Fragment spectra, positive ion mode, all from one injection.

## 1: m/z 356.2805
1. 161.096 = 100.0 C11H13O+
2. 249.184 = 96.4
3. 177.091 = 43.9 C11H13O2+
4. 176.119 = 31.1 C12H16O+•
5. 107.049 = 23.2 C7H7O+
6. 118.078 = 22.4 C9H10+•
7. 75.026 = 16.8
8. 196.170 = 6.6 C12H22NO+
9. 250.188 = 6.5
10. 159.080 = 5.3 C11H11O+
11. 133.064 = 4.4 C9H9O+
12. 249.208 = 3.9
13. 205.159 = 3.9
14. 162.099 = 3.7
15. 175.112 = 3.4
16. 133.101 = 3.2
Result: Tentatively 1,4-bis(2-tert-butylperoxypropan-2-yl)benzene, CC(C)(C)OOC(C)(C)c1ccc(C(C)(C)OOC(C)(C)C)cc1 (C20H34O4, [M+NH4]+). Confidence 0.56. Retention 602 s.
Candidates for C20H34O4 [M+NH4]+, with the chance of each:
  1,4-bis(2-tert-butylperoxypropan-2-yl)benzene, CC(C)(C)OOC(C)(C)c1ccc(C(C)(C)OOC(C)(C)C)cc1 (0.56)
  not listed (0.44)

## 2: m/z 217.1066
1. 217.106 = 100.0 C10H17O5+ precursor
2. 155.070 = 92.5 C8H11O3+ (loss of C2H6O2)
3. 173.081 = 78.8 C8H13O4+ (loss of C2H4O)
4. 111.044 = 43.2 C6H7O2+
5. 133.064 = 26.1 C9H9O+ (loss of CH8O4)
6. 83.049 = 21.5 C5H7O+
7. 94.041 = 18.9 C6H6O+•
8. 177.091 = 18.0
9. 69.070 = 13.7 C5H9+
10. 101.060 = 12.1 C5H9O2+
11. 111.117 = 11.6 C8H15+
12. 107.049 = 10.3 C7H7O+
13. 199.170 = 6.4
14. 147.044 = 5.0 C9H7O2+ (loss of CH10O3)
15. 163.148 = 4.9
16. 135.117 = 4.7
17. 95.086 = 4.6 C7H11+
18. 177.055 = 4.0
Result: [M+H]+ of C10H16O5; a weak lead is Lactone G (AA-DEG), O=C1CCCCC(=O)OCCOCCO1 or something close to it. Confidence 0.64. Retention 603 s.
Candidates, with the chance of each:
  Lactone G (AA-DEG), O=C1CCCCC(=O)OCCOCCO1 as [M+H]+ (0.45)
  bis(2-hydroxyethyl) hexanedioate, O=C(CCCCC(=O)OCCO)OCCO as [M+H-H2O]+ (0.07)
  6-[2-(2-hydroxyethoxy)ethoxy]-6-oxohexanoic acid, O=C(O)CCCCC(=O)OCCOCCO as [M+H-H2O]+ (0.06)
  not listed (0.42)

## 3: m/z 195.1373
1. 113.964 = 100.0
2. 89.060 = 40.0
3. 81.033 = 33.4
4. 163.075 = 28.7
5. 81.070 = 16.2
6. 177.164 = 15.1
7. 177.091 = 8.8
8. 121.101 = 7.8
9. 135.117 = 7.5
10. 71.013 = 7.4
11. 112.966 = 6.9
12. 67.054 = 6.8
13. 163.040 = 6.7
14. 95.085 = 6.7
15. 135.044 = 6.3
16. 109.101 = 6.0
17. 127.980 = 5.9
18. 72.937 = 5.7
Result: C12H19O2+; most likely C12H18O2 as [M+H]+. No structure assigned. Some main peaks are unassigned, so the spectrum may be mixed. Retention 603 s.

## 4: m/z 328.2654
1. 75.026 = 100.0 C3H7S+
2. 107.049 = 63.3 C7H7O+
3. 98.984 = 35.0
4. 123.044 = 26.4
5. 137.060 = 25.5
6. 147.080 = 25.5
7. 269.081 = 24.5
8. 133.065 = 23.4
9. 286.219 = 17.2 C16H32NOS+ (loss of C3H6)
10. 117.073 = 16.1 C6H13S+
11. 177.055 = 13.2
12. 121.028 = 10.9
13. 149.060 = 10.4
14. 93.037 = 10.3 C3H9OS+
15. 135.044 = 9.8
16. 287.055 = 8.7
17. 121.065 = 8.6 C8H9O+
18. 108.052 = 4.6
Result: Tentative composition C19H38NOS+. A better scan would help confirm this. Confidence 0.75. Retention 603 s.

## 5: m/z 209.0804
1. 84.960 = 100.0
2. 177.055 = 97.4 C10H9O3+ (loss of CH4O)
3. 149.060 = 73.6 C9H9O2+ (loss of C2H4O2)
4. 191.070 = 54.9 C11H11O3+ (loss of H2O)
5. 121.065 = 52.1 C8H9O+ (loss of C3H4O3)
6. 209.081 = 50.0 C11H13O4+ precursor
7. 59.049 = 49.4 C3H7O+
8. 145.028 = 41.2 C9H5O2+ (loss of C2H8O2)
9. 55.018 = 40.5 C3H3O+
10. 131.049 = 24.2 C9H7O+ (loss of C2H6O3)
11. 125.986 = 22.1
12. 103.054 = 19.4 C8H7+
13. 107.049 = 18.8 C7H7O+
14. 101.060 = 10.5 C5H9O2+
15. 93.070 = 9.4 C7H9+
16. 73.065 = 9.3 C4H9O+
17. 151.039 = 9.2 C8H7O3+ (loss of C3H6O)
18. 181.086 = 8.8 C10H13O3+ (loss of CO)
Result: The ion is C11H13O4+. Confidence 1.00. Retention 603 s.
Candidates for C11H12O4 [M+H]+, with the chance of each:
  Sinapaldehyde, COc1cc(C=CC=O)cc(OC)c1O (0.19)
  Methyl ferulate, COC(=O)C=Cc1ccc(O)c(OC)c1 (0.06)
  not listed (0.75)

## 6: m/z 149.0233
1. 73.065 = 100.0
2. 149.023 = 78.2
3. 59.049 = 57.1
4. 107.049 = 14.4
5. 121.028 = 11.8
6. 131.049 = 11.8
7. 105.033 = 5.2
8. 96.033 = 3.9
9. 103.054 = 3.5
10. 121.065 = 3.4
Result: The ion is C8H5O3+. May be an in-source fragment. Some main peaks are unassigned, so the spectrum may be mixed. Retention 605 s.

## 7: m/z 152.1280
1. 73.065 = 100.0 C4H9O+ (loss of C2H9NO2)
2. 89.060 = 56.8 C4H9O2+ (loss of C2H9NO)
3. 135.101 = 36.8 C6H15O3+ (loss of NH3)
4. 117.091 = 18.9 C6H13O2+ (loss of H2O + NH3)
5. 115.964 = 6.4
6. 123.044 = 4.7
7. 74.068 = 4.2
8. 93.070 = 3.8
9. 88.004 = 3.6
10. 125.059 = 3.5
11. 59.049 = 3.3
12. 78.999 = 3.2
13. 117.959 = 3.1
Result: Tentatively 2-(2-Ethoxyethoxy)ethanol, CCOCCOCCO (C6H14O3, [M+NH4]+). Class: Organooxygen compounds. Confidence 0.65. Retention 606 s.
Candidates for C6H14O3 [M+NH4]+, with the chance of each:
  2-(2-Ethoxyethoxy)ethanol, CCOCCOCCO (0.65)
  not listed (0.35)

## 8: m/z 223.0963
1. 149.023 = 100.0 C8H5O3+ (loss of C4H10O)
2. 141.958 = 23.5
3. 113.963 = 18.7
4. 97.969 = 9.3
5. 177.055 = 8.7 C10H9O3+ (loss of C2H6O)
6. 180.026 = 7.1
7. 137.964 = 6.9
8. 73.065 = 6.4 C4H9O+
9. 150.027 = 5.9
10. 99.044 = 5.4 C5H7O2+
11. 171.020 = 4.4
12. 140.962 = 3.9
13. 121.065 = 3.5
14. 189.031 = 3.2
15. 182.962 = 3.1
Result: Tentatively Diethyl phthalate, CCOC(=O)c1ccccc1C(=O)OCC (C12H14O4, [M+H]+). Class: Benzene and substituted derivatives. Confidence 0.62. Retention 606 s.
Candidates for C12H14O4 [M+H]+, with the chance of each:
  Diethyl phthalate, CCOC(=O)c1ccccc1C(=O)OCC (0.62)
  not listed (0.38)

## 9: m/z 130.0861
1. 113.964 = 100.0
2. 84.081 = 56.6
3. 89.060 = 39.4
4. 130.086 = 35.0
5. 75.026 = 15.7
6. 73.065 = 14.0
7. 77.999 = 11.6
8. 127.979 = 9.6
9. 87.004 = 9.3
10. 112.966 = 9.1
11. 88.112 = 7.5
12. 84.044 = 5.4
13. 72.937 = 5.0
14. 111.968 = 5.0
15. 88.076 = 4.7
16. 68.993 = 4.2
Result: The ion is C6H12NO2+. Retention 607 s.

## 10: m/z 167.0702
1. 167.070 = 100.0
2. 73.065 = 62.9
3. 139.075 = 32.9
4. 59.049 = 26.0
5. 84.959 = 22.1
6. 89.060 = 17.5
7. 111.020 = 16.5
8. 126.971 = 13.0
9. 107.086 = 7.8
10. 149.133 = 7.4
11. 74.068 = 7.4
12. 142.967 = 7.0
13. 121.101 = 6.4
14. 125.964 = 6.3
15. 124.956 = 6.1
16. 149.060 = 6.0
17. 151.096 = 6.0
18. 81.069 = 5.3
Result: C9H11O3+; most likely C9H10O3 as [M+H]+. No structure assigned. Retention 608 s.

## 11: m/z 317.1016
1. 107.049 = 100.0 C7H7O+
2. 133.065 = 23.0 C9H9O+
3. 135.044 = 22.4 C8H7O2+
4. 108.052 = 12.0
5. 187.112 = 8.9 C13H15O+
6. 147.080 = 7.7 C10H11O+
7. 163.039 = 7.4 C9H7O3+
8. 123.044 = 6.9 C7H7O2+
9. 179.070 = 5.9 C10H11O3+
10. 121.028 = 4.0 C7H5O2+
11. 229.086 = 3.9
12. 257.080 = 3.4
Result: C17H17O6+; most likely C17H16O6 as [M+H]+. No structure assigned. A better scan would help confirm this. Confidence 0.88. Retention 611 s.
Candidates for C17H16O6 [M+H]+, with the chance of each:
  COc1cc(O)c2c(c1)OC(c1ccc(O)cc1)C(OC)C2=O (0.24)
  COc1cc(O)cc2c1C(=O)C(OC)C(c1ccc(O)cc1)O2 (in silico) (0.04)
  Persicogenin, COc1cc(O)c2c(c1)OC(c1ccc(OC)c(O)c1)CC2=O (0.03)
  COc1cc(O)c2c(c1)OC(Cc1ccc(O)cc1)(OC)C2=O (in silico) (0.03)
  not listed (0.66)

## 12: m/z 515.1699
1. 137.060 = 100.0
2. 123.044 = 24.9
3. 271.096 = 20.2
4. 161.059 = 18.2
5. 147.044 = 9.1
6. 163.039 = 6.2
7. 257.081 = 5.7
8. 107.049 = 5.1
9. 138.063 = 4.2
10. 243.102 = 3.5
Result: By mass alone: 123.044 C7H7O2+, 107.049 C7H7O+. Formula candidates: C18H31N2O15+, score 0.30. Retention 612 s.

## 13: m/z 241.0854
1. 137.060 = 100.0 C8H9O2+
2. 200.201 = 33.5
3. 179.025 = 17.6
4. 91.054 = 17.5 C7H7+ benzyl/tropylium
5. 107.049 = 8.1 C7H7O+
6. 223.075 = 6.5 C15H11O2+ (loss of H2O)
7. 123.044 = 6.1 C7H7O2+
8. 241.086 = 5.3 C15H13O3+ precursor
9. 131.049 = 3.1
Result: [M+H]+ of C15H12O3, probably Phenoxodiol, Oc1ccc(C2=Cc3ccc(O)cc3OC2)cc1. Class: Isoflavonoids. Confidence 0.89. Retention 612 s.
Candidates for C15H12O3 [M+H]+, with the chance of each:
  Phenoxodiol, Oc1ccc(C2=Cc3ccc(O)cc3OC2)cc1 (0.89)
  not listed (0.11)

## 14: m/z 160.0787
1. 118.032 = 100.0 C4H8NOS+ (loss of C3H6)
2. 75.026 = 58.6 C3H7S+ (loss of C4H7NO)
3. 92.052 = 43.0 C3H10NS+ (loss of C4H4O)
4. 133.065 = 22.9
5. 114.091 = 13.1 C6H12NO+ (loss of CH2S)
6. 136.042 = 12.5
7. 74.042 = 11.4
8. 105.070 = 4.9
9. 103.095 = 3.4
10. 93.037 = 3.3
Result: Tentative composition C7H14NOS+. Confidence 0.57. Retention 612 s.

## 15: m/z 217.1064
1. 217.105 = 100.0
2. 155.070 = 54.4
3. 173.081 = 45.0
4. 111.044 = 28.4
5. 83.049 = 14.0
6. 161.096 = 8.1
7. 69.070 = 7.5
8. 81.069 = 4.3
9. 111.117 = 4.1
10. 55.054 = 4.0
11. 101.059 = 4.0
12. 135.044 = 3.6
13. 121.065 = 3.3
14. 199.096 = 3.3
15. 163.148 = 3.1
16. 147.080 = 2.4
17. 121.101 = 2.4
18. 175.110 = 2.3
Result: Formula candidates: C10H17O5+, score 0.80. Assuming C10H17O5+: fragment formulas: 199.096 C10H15O4+, 173.081 C8H13O4+, 155.070 C8H11O3+, 135.044 C8H7O2+, 121.101 C9H13+, 121.065 C8H9O+, 111.117 C8H15+, 111.044 C6H7O2+, 101.059 C5H9O2+, 83.049 C5H7O+, 81.069 C6H9+, 69.070 C5H9+, 55.054 C4H7+. Retention 613 s.

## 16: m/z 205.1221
1. 149.023 = 100.0
2. 147.080 = 75.1 C10H11O+ (loss of C3H6O)
3. 135.044 = 43.1 C8H7O2+ (loss of C5H10)
4. 121.101 = 11.7 C9H13+ (loss of C4H4O2)
5. 57.070 = 10.2 C4H9+
6. 107.049 = 8.8 C7H7O+ (loss of C6H10O)
7. 187.112 = 8.6 C13H15O+ (loss of H2O)
8. 149.132 = 8.5 C11H17+ (loss of C2O2)
9. 81.070 = 8.1 C6H9+
10. 177.931 = 5.9
11. 109.101 = 5.3 C8H13+ (loss of C5H4O2)
Result: The ion is C13H17O2+. A better scan would help confirm this. Confidence 0.96. Retention 614 s.

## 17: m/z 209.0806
1. 84.960 = 100.0
2. 177.054 = 81.0 C10H9O3+ (loss of CH4O)
3. 59.049 = 60.3 C3H7O+
4. 191.070 = 55.5 C11H11O3+ (loss of H2O)
5. 145.029 = 40.2 C9H5O2+ (loss of C2H8O2)
6. 149.059 = 35.4 C9H9O2+ (loss of C2H4O2)
7. 209.080 = 35.2 C11H13O4+ precursor
8. 121.065 = 33.3 C8H9O+ (loss of C3H4O3)
9. 55.018 = 33.2 C3H3O+
10. 101.060 = 23.8 C5H9O2+
11. 125.986 = 12.6
12. 107.049 = 12.2 C7H7O+
13. 153.055 = 11.7 C8H9O3+ (loss of C3H4O)
14. 73.065 = 10.7 C4H9O+
15. 131.049 = 10.7 C9H7O+ (loss of C2H6O3)
16. 103.054 = 10.7 C8H7+
17. 181.086 = 10.2 C10H13O3+ (loss of CO)
18. 121.102 = 7.8 C9H13+ (loss of C2O4)
Result: The ion is C11H13O4+. Confidence 1.00. Retention 614 s.
Candidates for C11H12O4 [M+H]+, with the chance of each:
  Sinapaldehyde, COc1cc(C=CC=O)cc(OC)c1O (0.19)
  Methyl ferulate, COC(=O)C=Cc1ccc(O)c(OC)c1 (0.06)
  not listed (0.75)

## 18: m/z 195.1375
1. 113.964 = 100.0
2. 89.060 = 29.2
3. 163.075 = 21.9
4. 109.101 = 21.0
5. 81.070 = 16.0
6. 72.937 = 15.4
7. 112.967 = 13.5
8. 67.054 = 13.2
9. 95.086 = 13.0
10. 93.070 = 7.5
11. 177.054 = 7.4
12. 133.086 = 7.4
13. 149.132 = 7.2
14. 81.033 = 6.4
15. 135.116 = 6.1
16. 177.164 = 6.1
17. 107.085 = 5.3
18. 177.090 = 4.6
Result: C12H19O2+; most likely C12H18O2 as [M+H]+. No structure assigned. Some main peaks are unassigned, so the spectrum may be mixed. Retention 615 s.

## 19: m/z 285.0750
1. 107.049 = 100.0 C7H7O+
2. 285.075 = 87.7 C16H13O5+ precursor
3. 108.052 = 66.7
4. 190.131 = 14.9
5. 229.086 = 10.2 C14H13O3+ (loss of C2O2)
6. 133.065 = 7.8 C9H9O+
7. 189.128 = 6.6
8. 134.068 = 6.5
9. 257.080 = 5.9 C15H13O4+ (loss of CO)
10. 147.081 = 4.6
11. 148.083 = 4.6
12. 109.054 = 4.0
Result: Tentative composition C16H13O5+. Confidence 0.80. Retention 615 s.

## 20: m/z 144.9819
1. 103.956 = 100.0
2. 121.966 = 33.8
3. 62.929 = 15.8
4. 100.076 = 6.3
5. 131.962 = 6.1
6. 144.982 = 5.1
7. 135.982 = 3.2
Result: Reads as inorganic or metal-containing ion. Confidence 0.80. Retention 615 s.

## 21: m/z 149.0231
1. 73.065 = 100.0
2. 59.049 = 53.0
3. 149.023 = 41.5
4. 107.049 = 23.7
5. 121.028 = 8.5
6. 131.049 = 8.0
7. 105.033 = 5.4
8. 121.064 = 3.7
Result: The ion is C8H5O3+. May be an in-source fragment. Some main peaks are unassigned, so the spectrum may be mixed. Retention 616 s.

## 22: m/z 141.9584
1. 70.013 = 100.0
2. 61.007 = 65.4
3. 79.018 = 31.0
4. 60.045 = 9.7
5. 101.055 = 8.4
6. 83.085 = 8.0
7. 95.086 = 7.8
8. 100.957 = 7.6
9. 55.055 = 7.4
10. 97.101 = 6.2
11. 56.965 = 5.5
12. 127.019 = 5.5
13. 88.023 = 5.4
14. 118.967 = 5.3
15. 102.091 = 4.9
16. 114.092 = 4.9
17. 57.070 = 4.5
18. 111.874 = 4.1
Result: No annotation. Retention 616 s.

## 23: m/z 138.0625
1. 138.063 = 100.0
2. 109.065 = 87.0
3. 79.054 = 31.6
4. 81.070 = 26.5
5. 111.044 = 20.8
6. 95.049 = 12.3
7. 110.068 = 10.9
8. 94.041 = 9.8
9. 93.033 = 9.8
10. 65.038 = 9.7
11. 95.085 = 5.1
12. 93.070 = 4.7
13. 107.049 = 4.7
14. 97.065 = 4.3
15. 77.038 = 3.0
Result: Not annotated. Retention 616 s.

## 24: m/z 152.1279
1. 73.065 = 100.0 C4H9O+ (loss of C2H9NO2)
2. 89.060 = 56.3 C4H9O2+ (loss of C2H9NO)
3. 135.101 = 37.9 C6H15O3+ (loss of NH3)
4. 117.091 = 19.7 C6H13O2+ (loss of H2O + NH3)
5. 115.964 = 13.4
6. 123.044 = 7.9
7. 88.004 = 7.5
8. 78.999 = 6.2
9. 117.960 = 5.0
10. 125.059 = 4.5
11. 93.070 = 4.4
12. 138.980 = 4.3
13. 109.065 = 4.3
14. 133.975 = 3.7
15. 59.049 = 3.5
Result: Tentatively 2-(2-Ethoxyethoxy)ethanol, CCOCCOCCO (C6H14O3, [M+NH4]+). Class: Organooxygen compounds. Confidence 0.66. Retention 617 s.
Candidates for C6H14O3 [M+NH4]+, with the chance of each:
  2-(2-Ethoxyethoxy)ethanol, CCOCCOCCO (0.66)
  not listed (0.34)

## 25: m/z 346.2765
1. 75.026 = 100.0 C3H7S+
2. 286.219 = 59.5 C16H32NOS+ (loss of C3H8O)
3. 304.229 = 27.5 C16H34NO2S+ (loss of C3H6)
4. 117.073 = 15.9 C6H13S+
5. 93.036 = 8.9 C3H9OS+
6. 287.222 = 6.3
7. 107.049 = 6.2 C7H7O+
8. 242.229 = 5.3
9. 89.042 = 5.0 C4H9S+
10. 230.211 = 4.3 C13H28NO2+
11. 121.065 = 3.5
12. 147.080 = 3.4
Result: Tentative composition C19H40NO2S+. Another ion of the same compound would help confirm this. Confidence 0.62. Retention 617 s.

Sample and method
Listed for the study as a whole: Aspergillaceae sp., Meruliaceae sp.
Mass spectrometer: Q Exactive Plus
Material: unwetted wood shavings
Extract: 50/50 methanol/water
Data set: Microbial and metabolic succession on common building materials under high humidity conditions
